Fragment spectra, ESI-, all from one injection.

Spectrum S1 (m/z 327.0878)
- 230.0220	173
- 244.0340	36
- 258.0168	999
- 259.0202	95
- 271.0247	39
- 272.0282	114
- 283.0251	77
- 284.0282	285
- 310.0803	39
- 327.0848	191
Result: Tentative composition C18H15O6-. Confidence 0.79. Energy setting: 27.5.

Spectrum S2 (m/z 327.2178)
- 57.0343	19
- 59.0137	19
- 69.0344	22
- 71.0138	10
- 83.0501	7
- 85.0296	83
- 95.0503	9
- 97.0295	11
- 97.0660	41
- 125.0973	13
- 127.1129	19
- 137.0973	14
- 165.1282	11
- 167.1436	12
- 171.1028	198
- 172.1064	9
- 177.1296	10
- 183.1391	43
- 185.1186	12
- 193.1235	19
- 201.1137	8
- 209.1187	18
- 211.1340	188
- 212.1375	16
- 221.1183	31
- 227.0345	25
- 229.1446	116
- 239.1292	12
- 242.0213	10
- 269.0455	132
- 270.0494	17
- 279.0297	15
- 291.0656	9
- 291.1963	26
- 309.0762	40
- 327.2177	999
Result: Probably FA 18:2;O3, C18H32O5, as [M-H]-. Confidence 0.70. Energy setting: 27.5.
Annotated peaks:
  57.0343: C3H5O-
  59.0137: C2H3O2-
  69.0344: C4H5O-
  71.0138: C3H3O2-
  85.0296: C4H5O2-
  95.0503: C6H7O-
  97.0295: C5H5O2-
  97.0660: C6H9O-
  125.0973: C8H13O-
  127.1129: C8H15O-
  137.0973: C9H13O-
  165.1282: C11H17O-
  167.1436: C11H19O-
  171.1028: C9H15O3-
  177.1296: C12H17O-
  183.1391: C11H19O2-
  185.1186: C10H17O3-
  193.1235: C12H17O2-
  201.1137: C10H17O4-
  209.1187: C12H17O3-
  211.1340: C12H19O3-
  229.1446: C12H21O4- loss of C6H10O
  239.1292: C13H19O4- loss of C5H12O
  291.1963: C18H27O3- loss of 2 H2O
  327.2177: C18H31O5- (precursor)

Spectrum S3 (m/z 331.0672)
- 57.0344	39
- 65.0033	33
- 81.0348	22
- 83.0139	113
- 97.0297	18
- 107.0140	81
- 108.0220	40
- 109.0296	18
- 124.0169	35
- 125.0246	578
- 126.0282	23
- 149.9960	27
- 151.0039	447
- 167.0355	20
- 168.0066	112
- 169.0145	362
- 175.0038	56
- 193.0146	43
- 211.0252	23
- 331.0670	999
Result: [M-H]- of C13H16O10; a weak lead is O=C(O)c1c(O)cc(OC2OC(CO)C(O)C(O)C2O)cc1O or something close to it. Confidence 0.52. Energy setting: 27.5.
Candidates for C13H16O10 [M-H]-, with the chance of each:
  O=C(O)c1c(O)cc(OC2OC(CO)C(O)C(O)C2O)cc1O: 0.18
  O=C(O)c1c(O)cc(O)cc1OC1OC(CO)C(O)C(O)C1O: 0.05
  not listed: 0.77
Annotated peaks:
  57.0344: C3H5O-
  65.0033: C4HO-
  83.0139: C4H3O2-
  125.0246: C6H5O3-
  168.0066: C7H4O5-•
  169.0145: C7H5O5-
  193.0146: C9H5O5-
  331.0670: C13H15O10- (precursor)

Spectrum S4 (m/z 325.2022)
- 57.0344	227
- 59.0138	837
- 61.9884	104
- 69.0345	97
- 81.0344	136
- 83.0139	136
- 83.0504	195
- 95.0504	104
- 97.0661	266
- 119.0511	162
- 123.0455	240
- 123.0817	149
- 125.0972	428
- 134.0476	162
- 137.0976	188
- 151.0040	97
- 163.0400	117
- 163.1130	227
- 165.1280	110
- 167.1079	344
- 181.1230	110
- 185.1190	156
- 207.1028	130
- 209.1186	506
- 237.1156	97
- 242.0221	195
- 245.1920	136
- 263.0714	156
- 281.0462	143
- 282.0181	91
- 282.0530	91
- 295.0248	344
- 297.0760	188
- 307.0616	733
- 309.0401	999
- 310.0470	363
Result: Tentative composition C18H29O5-. Confidence 0.60. Energy setting: 27.5.
Annotated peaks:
  57.0344: C3H5O-
  59.0138: C2H3O2-
  69.0345: C4H5O-
  81.0344: C5H5O-
  83.0139: C4H3O2-
  83.0504: C5H7O-
  95.0504: C6H7O-
  97.0661: C6H9O-
  119.0511: C8H7O-
  123.0455: C7H7O2-
  123.0817: C8H11O-
  125.0972: C8H13O-
  137.0976: C9H13O-
  163.0400: C9H7O3-
  163.1130: C11H15O-
  165.1280: C11H17O-
  167.1079: C10H15O2-
  181.1230: C11H17O2-
  185.1190: C10H17O3-
  207.1028: C12H15O3-
  209.1186: C12H17O3-
  245.1920: C17H25O- loss of CH4O4

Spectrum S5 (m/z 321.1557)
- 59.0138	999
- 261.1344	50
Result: C14H25O8-; most likely C14H26O8 as [M-H]-. No structure assigned. Confidence 0.71. Energy setting: 27.5.
Annotated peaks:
  59.0138: C2H3O2-
  261.1344: C12H21O6- loss of C2H4O2

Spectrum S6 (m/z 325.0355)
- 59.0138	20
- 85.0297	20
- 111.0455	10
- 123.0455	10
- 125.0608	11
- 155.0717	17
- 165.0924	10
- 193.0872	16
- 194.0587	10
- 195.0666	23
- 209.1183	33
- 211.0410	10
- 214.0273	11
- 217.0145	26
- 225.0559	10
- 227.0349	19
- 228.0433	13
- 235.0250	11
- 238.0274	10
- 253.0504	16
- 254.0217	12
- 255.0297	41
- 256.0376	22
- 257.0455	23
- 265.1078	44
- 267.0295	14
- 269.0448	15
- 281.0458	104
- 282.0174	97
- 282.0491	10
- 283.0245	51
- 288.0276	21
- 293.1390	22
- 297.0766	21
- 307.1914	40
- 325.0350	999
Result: C17H9O7-; most likely C17H10O7 as [M-H]-. No structure assigned. Confidence 0.74. Energy setting: 27.5.
Candidates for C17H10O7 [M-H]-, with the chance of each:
  Austocystin F, O=c1c2c(O)cccc2oc2cc3c(c(O)c12)C1(O)C=COC1O3: 0.31
  CC(=O)c1cc(O)c2c(c1)C(=O)c1ccc(C(=O)O)c(O)c1C2=O: 0.13
  not listed: 0.56
Annotated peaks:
  211.0410: C13H7O3-
  225.0559: C14H9O3- loss of C3O4
  227.0349: C13H7O4- loss of C4H2O3
  253.0504: C15H9O4- loss of C2O3
  256.0376: C14H8O5-•
  269.0448: C15H9O5- loss of C2O2
  281.0458: C16H9O5- loss of CO2
  325.0350: C17H9O7- (precursor)

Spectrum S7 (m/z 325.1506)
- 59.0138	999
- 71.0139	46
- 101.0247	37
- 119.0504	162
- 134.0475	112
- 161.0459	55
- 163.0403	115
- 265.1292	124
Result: C13H25O9-; most likely C11H22O7 as [M+CH3COO]-. No structure assigned. Confidence 0.86. Energy setting: 27.5.
Annotated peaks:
  59.0138: C2H3O2-
  71.0139: C3H3O2-
  119.0504: C8H7O-
  161.0459: C6H9O5-
  163.0403: C9H7O3-
  265.1292: C11H21O7- loss of C2H4O2

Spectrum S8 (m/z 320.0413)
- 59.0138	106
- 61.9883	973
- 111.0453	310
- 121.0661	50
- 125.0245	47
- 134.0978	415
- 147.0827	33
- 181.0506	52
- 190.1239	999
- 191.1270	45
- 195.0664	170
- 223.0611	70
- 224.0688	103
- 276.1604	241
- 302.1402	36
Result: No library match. No confident formula. Fragments with one fitting formula: 111.0453 C6H7O2-, 59.0138 C2H3O2-. Energy setting: 27.5.

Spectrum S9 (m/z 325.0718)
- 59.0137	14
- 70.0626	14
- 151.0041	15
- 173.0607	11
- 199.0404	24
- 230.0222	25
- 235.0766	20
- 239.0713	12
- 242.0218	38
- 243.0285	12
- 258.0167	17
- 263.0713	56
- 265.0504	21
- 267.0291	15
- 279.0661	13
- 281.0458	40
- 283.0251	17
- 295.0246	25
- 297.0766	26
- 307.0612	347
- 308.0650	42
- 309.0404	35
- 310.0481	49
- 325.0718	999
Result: [M-H]- of C18H14O6; a weak lead is Oblongixanthone A, CC1(C)C=Cc2c(c(O)cc3c(=O)c4c(O)cc(O)cc4oc23)O1 or something close to it. Confidence 0.55. Energy setting: 27.5.
Candidates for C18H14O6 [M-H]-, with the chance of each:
  O-Demethylforbexanthone, CC1(C)C=Cc2cc3c(=O)c4c(O)cc(O)cc4oc3c(O)c2O1: 0.21
  C=C(C)C=Cc1c(O)cc(O)c2oc3cc(O)cc(O)c3c(=O)c12: 0.09
  toxyloxanthone B, CC1(C)C=Cc2c(c(O)cc3oc4cc(O)cc(O)c4c(=O)c23)O1: 0.04
  5,8,10-trihydroxy-2,2-dimethylpyrano[2,3-b]xanthen-11-one, CC1(C)C=Cc2c(cc3c(=O)c4c(O)cc(O)cc4oc3c2O)O1: 0.04
  Oblongixanthone A, CC1(C)C=Cc2c(c(O)cc3c(=O)c4c(O)cc(O)cc4oc23)O1: 0.03
  not listed: 0.59
Annotated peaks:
  59.0137: C2H3O2-
  199.0404: C12H7O3-
  235.0766: C16H11O2- loss of C2H2O4
  263.0713: C17H11O3- loss of CH2O3
  265.0504: C16H9O4- loss of C2H4O2
  281.0458: C16H9O5- loss of C2H4O
  297.0766: C17H13O5- loss of CO
  307.0612: C18H11O5- loss of H2O
  309.0404: C17H9O6- loss of CH4
  310.0481: C17H10O6-•
  325.0718: C18H13O6- (precursor)

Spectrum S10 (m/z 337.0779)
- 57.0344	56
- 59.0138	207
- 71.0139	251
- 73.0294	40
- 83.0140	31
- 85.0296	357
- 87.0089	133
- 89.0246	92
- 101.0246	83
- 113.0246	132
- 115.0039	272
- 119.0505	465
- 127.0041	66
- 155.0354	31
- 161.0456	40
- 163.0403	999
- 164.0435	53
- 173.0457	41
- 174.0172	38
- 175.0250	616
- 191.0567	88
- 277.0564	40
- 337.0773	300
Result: [M-H]- of C12H18O11; probably ascorbyl glucoside, O=C1OC(C(O)CO)C(O)=C1OC1OC(CO)C(O)C(O)C1O or a near isomer. Confidence 0.75. Energy setting: 27.5.
Candidates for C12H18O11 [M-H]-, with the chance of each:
  ascorbyl glucoside, O=C1OC(C(O)CO)C(O)=C1OC1OC(CO)C(O)C(O)C1O: 0.40
  O=C1OC(C(O)CO)C(=O)C1OCC1OC(O)C(O)C(O)C1O: 0.06
  O=C1OC(C(O)CO)C(O)=C1OC1(CO)OCC(O)C(O)C1O: 0.06
  CC1OC(OOC2=C(O)C(C(O)CO)OC2=O)C(O)C(O)C1O: 0.04
  not listed: 0.44
Annotated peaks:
  57.0344: C3H5O-
  59.0138: C2H3O2-
  71.0139: C3H3O2-
  73.0294: C3H5O2-
  85.0296: C4H5O2-
  87.0089: C3H3O3-
  89.0246: C3H5O3-
  101.0246: C4H5O3-
  113.0246: C5H5O3-
  115.0039: C4H3O4-
  119.0505: C8H7O-
  127.0041: C5H3O4-
  161.0456: C6H9O5-
  163.0403: C9H7O3-
  173.0457: C7H9O5-
  175.0250: C6H7O6-
  191.0567: C7H11O6-
  277.0564: C10H13O9- loss of C2H4O2
  337.0773: C12H17O11- (precursor)

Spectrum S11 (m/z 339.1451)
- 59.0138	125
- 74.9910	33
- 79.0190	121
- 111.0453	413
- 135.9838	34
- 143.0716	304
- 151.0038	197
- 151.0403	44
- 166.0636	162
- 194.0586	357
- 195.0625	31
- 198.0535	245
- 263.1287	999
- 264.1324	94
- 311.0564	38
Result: Tentative composition C17H23O7-. Confidence 0.81. Energy setting: 27.5.
Annotated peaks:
  59.0138: C2H3O2-
  79.0190: C5H3O-
  111.0453: C6H7O2-
  143.0716: C7H11O3-
  151.0403: C8H7O3-
  166.0636: C9H10O3-•
  194.0586: C10H10O4-•
  198.0535: C9H10O5-•
  263.1287: C15H19O4- loss of C2H4O3

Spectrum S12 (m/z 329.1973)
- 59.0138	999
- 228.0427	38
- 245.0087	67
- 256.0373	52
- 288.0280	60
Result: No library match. Candidate ion formulas, none certain: C17H29O6-, score 0.26. Fragments with one fitting formula: 59.0138 C2H3O2-. Energy setting: 27.5.

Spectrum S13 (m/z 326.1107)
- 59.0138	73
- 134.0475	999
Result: Likely Adenosine, Nc1ncnc2c1ncn2C1OC(CO)C(O)C1O (C10H13N5O4, [M+CH3COO]-). Likely class: Purine nucleosides. Confidence 0.71. Energy setting: 27.5.
Candidates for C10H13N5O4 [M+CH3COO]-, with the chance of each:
  Adenosine, Nc1ncnc2c1ncn2C1OC(CO)C(O)C1O: 0.71
  not listed: 0.29
Annotated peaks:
  59.0138: C2H3O2-
  134.0475: C5H4N5- deprotonated adenine

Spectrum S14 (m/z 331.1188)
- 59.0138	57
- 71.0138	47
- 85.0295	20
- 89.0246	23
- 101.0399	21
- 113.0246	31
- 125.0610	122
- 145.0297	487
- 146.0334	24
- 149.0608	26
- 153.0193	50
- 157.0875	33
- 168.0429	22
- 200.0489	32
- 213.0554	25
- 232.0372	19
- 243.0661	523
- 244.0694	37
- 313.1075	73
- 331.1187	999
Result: Tentatively CC(C)(O)C(O)Cc1c(O)cc(O)c(C(=O)c2ccccc2)c1O (C18H20O6, [M-H]-). Confidence 0.65. Energy setting: 27.5.
Candidates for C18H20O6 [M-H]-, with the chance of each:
  CC(C)(O)C(O)Cc1c(O)cc(O)c(C(=O)c2ccccc2)c1O: 0.65
  not listed: 0.35
Annotated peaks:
  59.0138: C2H3O2-
  71.0138: C3H3O2-
  89.0246: C3H5O3-
  101.0399: C8H5-
  113.0246: C5H5O3-
  125.0610: C7H9O2-
  145.0297: C9H5O2-
  149.0608: C9H9O2-
  153.0193: C7H5O4-
  157.0875: C8H13O3-
  213.0554: C13H9O3-
  243.0661: C14H11O4- loss of C4H8O2
  313.1075: C18H17O5- loss of H2O
  331.1187: C18H19O6- (precursor)

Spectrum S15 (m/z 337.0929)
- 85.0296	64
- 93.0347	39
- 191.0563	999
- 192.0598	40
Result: C16H17O8-; most likely C16H18O8 as [M-H]-. No structure assigned. Confidence 0.86. Energy setting: 27.5.
Candidates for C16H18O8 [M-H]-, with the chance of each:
  O=C(C=Cc1ccc(O)cc1)OC1CC(O)(C(=O)O)CC(O)C1O: 0.30
  O=C(C=Cc1ccc(O)cc1)OC1(C(=O)O)CC(O)C(O)C(O)C1: 0.17
  O=C(C=Cc1ccc(O)cc1)OC(=O)C1(O)CC(O)C(O)C(O)C1: 0.12
  not listed: 0.41
Annotated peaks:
  85.0296: C4H5O2-
  191.0563: C7H11O6-

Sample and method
Species named by the depositors: Hypericum longistylum
Instrument: Q Exactive
Study: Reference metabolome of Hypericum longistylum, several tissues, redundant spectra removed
